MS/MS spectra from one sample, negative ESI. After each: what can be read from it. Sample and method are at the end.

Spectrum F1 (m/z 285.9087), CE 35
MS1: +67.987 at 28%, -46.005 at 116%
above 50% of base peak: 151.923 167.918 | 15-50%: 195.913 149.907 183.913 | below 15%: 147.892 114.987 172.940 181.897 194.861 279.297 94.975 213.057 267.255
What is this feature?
Likely inorganic or metal-containing ion. tR 2.0 min.

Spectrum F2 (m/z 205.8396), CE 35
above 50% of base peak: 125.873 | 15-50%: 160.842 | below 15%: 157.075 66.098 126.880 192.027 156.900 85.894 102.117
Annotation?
Likely inorganic or metal-containing ion. tR 2.0 min.

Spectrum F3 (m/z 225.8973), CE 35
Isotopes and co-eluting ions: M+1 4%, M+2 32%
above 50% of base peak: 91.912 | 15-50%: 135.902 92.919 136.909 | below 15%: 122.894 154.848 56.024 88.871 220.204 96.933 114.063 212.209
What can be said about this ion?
Likely inorganic or metal-containing ion. tR 2.0 min.

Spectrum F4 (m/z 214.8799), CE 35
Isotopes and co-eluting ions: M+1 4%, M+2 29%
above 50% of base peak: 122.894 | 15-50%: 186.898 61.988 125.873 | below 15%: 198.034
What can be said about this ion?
Likely inorganic or metal-containing ion. This scan alone may not settle the call. tR 2.0 min.

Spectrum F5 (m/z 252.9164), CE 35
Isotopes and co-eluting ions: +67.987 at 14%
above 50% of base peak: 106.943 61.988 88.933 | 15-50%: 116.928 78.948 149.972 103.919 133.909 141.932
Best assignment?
Likely inorganic or metal-containing ion. tR 2.0 min.

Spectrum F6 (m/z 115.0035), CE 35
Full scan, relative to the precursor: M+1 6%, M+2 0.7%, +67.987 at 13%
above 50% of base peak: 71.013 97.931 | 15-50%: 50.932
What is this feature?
Tentative composition C4H3O4-. tR 2.0 min.

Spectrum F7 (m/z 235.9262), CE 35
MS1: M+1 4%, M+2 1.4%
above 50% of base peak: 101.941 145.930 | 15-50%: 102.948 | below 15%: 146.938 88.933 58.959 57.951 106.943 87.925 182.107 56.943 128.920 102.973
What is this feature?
Likely inorganic or metal-containing ion. tR 2.0 min.

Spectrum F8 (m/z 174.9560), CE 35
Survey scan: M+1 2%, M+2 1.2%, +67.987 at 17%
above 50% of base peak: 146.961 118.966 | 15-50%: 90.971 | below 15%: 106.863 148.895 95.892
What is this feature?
Reads as calcium adduct ion (CaC3H3O6-). tR 2.0 min.

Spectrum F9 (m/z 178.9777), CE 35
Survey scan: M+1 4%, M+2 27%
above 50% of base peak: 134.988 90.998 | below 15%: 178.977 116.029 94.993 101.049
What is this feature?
Likely inorganic or metal-containing ion. This scan alone may not settle the call. tR 2.0 min.

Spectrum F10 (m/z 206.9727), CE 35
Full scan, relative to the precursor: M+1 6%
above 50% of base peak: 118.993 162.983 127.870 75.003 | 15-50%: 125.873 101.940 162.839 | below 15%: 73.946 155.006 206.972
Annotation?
Likely inorganic or metal-containing ion. tR 2.0 min.

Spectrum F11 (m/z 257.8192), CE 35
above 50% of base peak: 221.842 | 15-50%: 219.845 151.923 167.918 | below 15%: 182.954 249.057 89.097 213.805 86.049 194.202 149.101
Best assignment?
Likely inorganic or metal-containing ion. tR 2.0 min.

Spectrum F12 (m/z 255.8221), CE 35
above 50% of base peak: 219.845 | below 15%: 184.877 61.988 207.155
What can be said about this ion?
Likely inorganic or metal-containing ion. This scan alone may not settle the call. tR 2.0 min.

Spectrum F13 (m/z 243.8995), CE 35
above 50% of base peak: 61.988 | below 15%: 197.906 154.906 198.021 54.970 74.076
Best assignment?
Likely inorganic or metal-containing ion. This scan alone may not settle the call. tR 2.0 min.

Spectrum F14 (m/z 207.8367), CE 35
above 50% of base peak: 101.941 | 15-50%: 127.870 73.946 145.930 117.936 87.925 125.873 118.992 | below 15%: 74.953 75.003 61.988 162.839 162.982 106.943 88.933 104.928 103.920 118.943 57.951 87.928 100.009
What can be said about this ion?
Likely inorganic or metal-containing ion. The spectrum may be mixed. tR 2.0 min.

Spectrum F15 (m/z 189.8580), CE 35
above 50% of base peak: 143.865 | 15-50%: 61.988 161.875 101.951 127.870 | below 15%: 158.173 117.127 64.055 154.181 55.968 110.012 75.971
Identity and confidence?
Likely inorganic or metal-containing ion. tR 2.0 min.

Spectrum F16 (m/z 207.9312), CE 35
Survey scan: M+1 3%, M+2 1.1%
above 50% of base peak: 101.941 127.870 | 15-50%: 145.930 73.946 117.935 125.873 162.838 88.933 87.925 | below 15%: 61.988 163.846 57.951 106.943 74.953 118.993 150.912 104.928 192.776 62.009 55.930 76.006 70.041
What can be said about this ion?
Likely inorganic or metal-containing ion. tR 2.0 min.

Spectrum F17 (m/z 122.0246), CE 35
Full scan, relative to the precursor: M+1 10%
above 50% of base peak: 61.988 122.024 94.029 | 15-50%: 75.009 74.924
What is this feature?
Tentative composition C6H4NO2-. This scan alone may not settle the call. Much of the strong signal is not assigned to this ion. tR 2.1 min.

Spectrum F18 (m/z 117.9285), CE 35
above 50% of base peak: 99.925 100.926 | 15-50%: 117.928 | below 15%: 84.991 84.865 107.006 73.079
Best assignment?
Likely inorganic or metal-containing ion. This scan alone may not settle the call. tR 2.1 min.

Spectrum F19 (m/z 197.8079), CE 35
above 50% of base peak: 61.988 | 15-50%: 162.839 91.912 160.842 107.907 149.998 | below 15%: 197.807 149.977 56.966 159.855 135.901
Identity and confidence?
Likely inorganic or metal-containing ion. This scan alone may not settle the call. The spectrum may be mixed. tR 2.1 min.

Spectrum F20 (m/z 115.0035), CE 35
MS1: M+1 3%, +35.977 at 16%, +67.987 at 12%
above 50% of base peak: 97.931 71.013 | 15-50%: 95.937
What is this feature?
Composition C4H3O4-; not identified further. This scan alone may not settle the call. tR 2.1 min.

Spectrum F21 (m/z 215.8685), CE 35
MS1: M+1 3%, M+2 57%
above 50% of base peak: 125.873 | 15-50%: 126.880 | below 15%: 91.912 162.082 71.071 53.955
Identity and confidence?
Likely inorganic or metal-containing ion. tR 2.1 min.

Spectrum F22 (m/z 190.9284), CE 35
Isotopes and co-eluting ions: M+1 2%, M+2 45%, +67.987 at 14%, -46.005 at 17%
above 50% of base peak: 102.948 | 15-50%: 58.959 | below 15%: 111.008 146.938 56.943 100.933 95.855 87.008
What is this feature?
Likely inorganic or metal-containing ion. tR 2.1 min.

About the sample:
Species: Vibrio cholerae
MS platform: Thermo Fusion Orbitrap
Method: rp neg
Material: bacterial cells
Strain: N16961 background
Sample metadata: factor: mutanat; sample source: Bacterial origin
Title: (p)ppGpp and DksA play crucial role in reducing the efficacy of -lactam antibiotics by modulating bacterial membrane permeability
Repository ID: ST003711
